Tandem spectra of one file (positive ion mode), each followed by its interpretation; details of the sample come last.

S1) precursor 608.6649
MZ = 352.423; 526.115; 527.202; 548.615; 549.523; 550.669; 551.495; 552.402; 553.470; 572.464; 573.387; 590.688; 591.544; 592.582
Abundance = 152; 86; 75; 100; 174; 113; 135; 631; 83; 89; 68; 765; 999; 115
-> Ion formula probably C41H86NO+. This scan alone may not settle the call. It comes off at 83.9 min.

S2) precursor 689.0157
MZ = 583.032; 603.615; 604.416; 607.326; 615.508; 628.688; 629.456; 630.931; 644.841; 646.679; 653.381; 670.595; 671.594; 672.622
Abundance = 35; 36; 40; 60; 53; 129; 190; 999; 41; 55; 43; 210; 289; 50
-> Likely inorganic or metal-containing ion. This scan alone may not settle the call. It comes off at 80.2 min.

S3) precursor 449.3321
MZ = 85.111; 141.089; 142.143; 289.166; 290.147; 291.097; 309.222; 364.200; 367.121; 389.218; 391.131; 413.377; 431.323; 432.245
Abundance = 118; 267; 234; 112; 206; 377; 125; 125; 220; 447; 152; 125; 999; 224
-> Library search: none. Formula: undetermined. Neutral losses: H2O to 431.323. It comes off at 85.5 min.

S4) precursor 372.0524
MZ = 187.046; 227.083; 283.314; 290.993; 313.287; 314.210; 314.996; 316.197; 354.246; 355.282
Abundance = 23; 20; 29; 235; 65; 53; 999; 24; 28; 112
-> [M+H]+ of C15H16Cl3N5, probably Sipatrigine, CN1CCN(c2ncc(-c3cc(Cl)cc(Cl)c3Cl)c(N)n2)CC1. Likely class: Diazinanes. It comes off at 84.4 min.
Chance of each structure for C15H16Cl3N5 [M+H]+: Sipatrigine, CN1CCN(c2ncc(-c3cc(Cl)cc(Cl)c3Cl)c(N)n2)CC1: 0.80; other: 0.20

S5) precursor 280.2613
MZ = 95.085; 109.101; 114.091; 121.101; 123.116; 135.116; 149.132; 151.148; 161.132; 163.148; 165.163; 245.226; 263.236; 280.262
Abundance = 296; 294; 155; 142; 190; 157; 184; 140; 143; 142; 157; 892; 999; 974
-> C18H34NO+; most likely C18H33NO as [M+H]+. No structure assigned. Likely class: Fatty Acyls. It comes off at 81.2 min.

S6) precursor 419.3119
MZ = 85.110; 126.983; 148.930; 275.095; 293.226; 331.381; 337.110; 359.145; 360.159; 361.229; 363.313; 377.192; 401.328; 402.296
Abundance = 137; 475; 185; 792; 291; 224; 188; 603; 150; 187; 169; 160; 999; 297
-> Ion formula C26H43O4+; adduct and structure open. This scan alone may not settle the call. Much of the strong signal is not assigned to this ion. It comes off at 86.3 min.

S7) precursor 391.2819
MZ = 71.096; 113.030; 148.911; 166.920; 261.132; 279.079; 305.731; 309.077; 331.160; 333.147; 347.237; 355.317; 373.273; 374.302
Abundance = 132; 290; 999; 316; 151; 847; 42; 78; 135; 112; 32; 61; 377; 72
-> Ion formula probably C24H39O4+. Much of the strong signal is not assigned to this ion. It comes off at 86.1 min.

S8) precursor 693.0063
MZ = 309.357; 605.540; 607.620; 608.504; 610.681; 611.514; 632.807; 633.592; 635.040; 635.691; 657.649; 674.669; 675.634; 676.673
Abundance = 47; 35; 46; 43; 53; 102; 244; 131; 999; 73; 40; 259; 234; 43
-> Likely inorganic or metal-containing ion. It comes off at 82.4 min.

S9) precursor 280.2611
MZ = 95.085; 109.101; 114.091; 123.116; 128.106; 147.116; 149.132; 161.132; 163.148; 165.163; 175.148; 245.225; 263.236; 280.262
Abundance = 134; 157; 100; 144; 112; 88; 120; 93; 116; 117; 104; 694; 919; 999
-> C18H34NO+; most likely C18H33NO as [M+H]+. No structure assigned. Likely class: Fatty Acyls. It comes off at 79.9 min.

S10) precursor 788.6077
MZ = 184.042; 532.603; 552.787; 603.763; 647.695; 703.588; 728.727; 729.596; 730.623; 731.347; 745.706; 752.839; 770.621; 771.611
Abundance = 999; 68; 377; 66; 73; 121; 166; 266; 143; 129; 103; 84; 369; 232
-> Ion formula probably C44H87NO8P+. This scan alone may not settle the call. It comes off at 78.9 min.

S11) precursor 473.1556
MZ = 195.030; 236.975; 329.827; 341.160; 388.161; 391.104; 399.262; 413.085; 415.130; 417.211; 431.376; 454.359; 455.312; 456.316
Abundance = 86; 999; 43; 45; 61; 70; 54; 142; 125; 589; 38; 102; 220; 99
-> Ion formula probably C23H26ClN4O5+. This scan alone may not settle the call. It comes off at 83.2 min.

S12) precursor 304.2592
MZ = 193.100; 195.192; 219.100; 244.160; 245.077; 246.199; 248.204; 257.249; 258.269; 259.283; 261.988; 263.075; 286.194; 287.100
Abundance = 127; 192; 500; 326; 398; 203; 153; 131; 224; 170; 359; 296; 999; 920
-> Ion formula C18H35NNaO+; adduct and structure open. Another ion of the same compound would help confirm this. Much of the strong signal is not assigned to this ion. It comes off at 89.3 min.

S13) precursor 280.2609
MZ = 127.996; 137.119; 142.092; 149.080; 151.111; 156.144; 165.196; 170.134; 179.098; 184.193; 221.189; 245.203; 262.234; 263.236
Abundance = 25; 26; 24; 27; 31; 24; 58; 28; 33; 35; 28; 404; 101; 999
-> Ion formula probably C18H34NO+. It comes off at 87.9 min.

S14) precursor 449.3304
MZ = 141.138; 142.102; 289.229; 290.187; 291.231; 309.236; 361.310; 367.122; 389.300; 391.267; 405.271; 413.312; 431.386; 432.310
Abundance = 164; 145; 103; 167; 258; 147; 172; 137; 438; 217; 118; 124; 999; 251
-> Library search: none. Formula: undetermined. Neutral losses: 2 H2O to 413.312. Fragments with one fitting formula: 141.138 C8H17N2+. It comes off at 87.8 min.

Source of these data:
Species: Homo sapiens
MS platform: LTQ Orbitrap Velos
Study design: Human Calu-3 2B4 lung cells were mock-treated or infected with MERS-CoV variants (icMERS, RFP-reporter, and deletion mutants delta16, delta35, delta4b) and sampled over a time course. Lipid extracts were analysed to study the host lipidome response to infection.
This injection: treatment: MERS-CoV delta35 mutant infection; material: Calu-3 2B4 cells; method: lipidomics, positive mode; time: 12 hours
Data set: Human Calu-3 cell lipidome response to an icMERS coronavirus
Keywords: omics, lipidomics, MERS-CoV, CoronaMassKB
